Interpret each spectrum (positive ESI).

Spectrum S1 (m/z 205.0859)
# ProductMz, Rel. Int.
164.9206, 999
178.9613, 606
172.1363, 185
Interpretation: Tentative composition C12H13O3+. A better scan would help confirm this. Observed at 1006 s.

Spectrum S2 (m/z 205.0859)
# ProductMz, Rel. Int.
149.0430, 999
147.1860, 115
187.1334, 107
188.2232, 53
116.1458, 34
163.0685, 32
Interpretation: Tentative composition C12H13O3+. A better scan would help confirm this. Much of the strong signal is not assigned to this ion. Observed at 975 s.

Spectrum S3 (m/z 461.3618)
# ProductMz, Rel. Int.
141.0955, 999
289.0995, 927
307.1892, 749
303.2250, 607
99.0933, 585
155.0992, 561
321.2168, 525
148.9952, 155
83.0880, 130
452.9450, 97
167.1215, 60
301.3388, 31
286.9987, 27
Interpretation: Ion formula C29H49O4+; adduct and structure open. A better scan would help confirm this. Much of the strong signal is not assigned to this ion. Observed at 951 s.

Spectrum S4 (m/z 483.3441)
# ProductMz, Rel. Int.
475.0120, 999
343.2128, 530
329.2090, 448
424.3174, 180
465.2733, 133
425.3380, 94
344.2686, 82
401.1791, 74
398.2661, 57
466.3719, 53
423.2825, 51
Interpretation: Tentative composition C29H48NaO4+. Another ion of the same compound would help confirm this. Observed at 970 s.

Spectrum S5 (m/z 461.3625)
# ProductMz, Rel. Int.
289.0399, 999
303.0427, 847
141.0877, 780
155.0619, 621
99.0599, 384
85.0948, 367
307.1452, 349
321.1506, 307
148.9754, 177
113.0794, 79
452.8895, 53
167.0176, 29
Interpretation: Tentative composition C29H49O4+. A better scan would help confirm this. Much of the strong signal is not assigned to this ion. Observed at 1016 s.

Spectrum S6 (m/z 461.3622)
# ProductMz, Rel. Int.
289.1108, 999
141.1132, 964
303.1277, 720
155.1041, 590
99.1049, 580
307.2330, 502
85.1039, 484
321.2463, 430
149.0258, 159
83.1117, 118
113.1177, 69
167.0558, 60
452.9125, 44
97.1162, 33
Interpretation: Ion formula C29H49O4+; adduct and structure open. A better scan would help confirm this. Much of the strong signal is not assigned to this ion. Observed at 961 s.

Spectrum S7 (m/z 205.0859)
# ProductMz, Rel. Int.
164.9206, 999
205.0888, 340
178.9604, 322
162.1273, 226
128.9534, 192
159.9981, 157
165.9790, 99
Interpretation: Likely inorganic or metal-containing ion. A better scan would help confirm this. Observed at 964 s.

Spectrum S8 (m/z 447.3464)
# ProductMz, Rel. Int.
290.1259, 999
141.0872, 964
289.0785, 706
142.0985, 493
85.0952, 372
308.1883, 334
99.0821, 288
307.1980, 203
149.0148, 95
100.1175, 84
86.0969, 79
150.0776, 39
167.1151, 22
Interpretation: Tentative composition C28H47O4+. Much of the strong signal is not assigned to this ion. Observed at 1033 s.

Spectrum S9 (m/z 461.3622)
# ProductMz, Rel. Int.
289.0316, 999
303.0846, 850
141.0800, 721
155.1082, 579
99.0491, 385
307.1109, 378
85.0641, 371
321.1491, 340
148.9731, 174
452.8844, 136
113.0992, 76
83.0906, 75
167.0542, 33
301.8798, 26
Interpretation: Tentative composition C29H49O4+. A better scan would help confirm this. Much of the strong signal is not assigned to this ion. Observed at 1027 s.

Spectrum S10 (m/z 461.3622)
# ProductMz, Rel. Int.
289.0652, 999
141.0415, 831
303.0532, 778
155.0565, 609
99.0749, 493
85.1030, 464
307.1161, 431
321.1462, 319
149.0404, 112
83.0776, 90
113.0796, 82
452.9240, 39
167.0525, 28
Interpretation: Tentative composition C29H49O4+. A better scan would help confirm this. Much of the strong signal is not assigned to this ion. Observed at 971 s.

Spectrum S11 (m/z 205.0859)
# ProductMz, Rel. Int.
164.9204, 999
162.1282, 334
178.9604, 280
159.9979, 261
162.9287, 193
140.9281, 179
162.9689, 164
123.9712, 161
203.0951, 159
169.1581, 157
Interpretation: Tentative composition C12H13O3+. A better scan would help confirm this. Observed at 1029 s.

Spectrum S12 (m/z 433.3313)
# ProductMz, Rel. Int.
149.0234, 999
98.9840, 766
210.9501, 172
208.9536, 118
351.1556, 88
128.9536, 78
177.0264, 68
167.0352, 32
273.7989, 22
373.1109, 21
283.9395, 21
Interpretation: Tentative composition C27H45O4+. Much of the strong signal is not assigned to this ion. Observed at 1023 s.

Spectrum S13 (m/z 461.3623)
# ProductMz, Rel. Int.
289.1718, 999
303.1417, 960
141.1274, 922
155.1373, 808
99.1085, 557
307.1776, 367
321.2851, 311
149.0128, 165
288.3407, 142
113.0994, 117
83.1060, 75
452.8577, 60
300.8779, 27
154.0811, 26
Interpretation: Tentative composition C29H49O4+. A better scan would help confirm this. Much of the strong signal is not assigned to this ion. Observed at 993 s.

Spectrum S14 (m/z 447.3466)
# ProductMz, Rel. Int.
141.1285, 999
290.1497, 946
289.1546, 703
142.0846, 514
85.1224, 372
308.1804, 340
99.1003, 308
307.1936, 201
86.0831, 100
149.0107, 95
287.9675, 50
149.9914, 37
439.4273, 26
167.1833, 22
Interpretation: Tentative composition C28H47O4+. A better scan would help confirm this. Observed at 1021 s.

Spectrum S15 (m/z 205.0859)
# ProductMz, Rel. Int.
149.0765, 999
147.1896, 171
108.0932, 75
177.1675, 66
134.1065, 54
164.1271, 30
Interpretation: Tentative composition C12H13O3+. A better scan would help confirm this. Much of the strong signal is not assigned to this ion. Observed at 996 s.

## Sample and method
Acquired on: LTQ Velos ETD
Method: LC-MS/MS lipidomics, positive mode
Run type: blank
Project: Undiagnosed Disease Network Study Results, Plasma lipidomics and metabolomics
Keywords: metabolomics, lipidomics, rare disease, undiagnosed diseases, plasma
